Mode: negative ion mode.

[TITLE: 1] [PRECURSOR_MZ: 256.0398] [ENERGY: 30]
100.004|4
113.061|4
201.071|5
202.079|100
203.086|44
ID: Composition C9H10N3O4S-; not identified further. This ion alone may not settle the call. The spectrum may be mixed. RT 4.5 min.

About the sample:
Mass spectrometer: Thermo Orbitrap Exploris 120
Preparation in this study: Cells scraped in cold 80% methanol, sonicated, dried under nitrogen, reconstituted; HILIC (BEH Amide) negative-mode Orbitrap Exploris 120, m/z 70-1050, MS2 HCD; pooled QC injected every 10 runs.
Run type: pooled QC
Sample metadata: material: Tumor cells; chromatography: HILIC; ACQUITY UPLC BEH Amide (150 x 2.1 mm, 1.7 μm)
Project: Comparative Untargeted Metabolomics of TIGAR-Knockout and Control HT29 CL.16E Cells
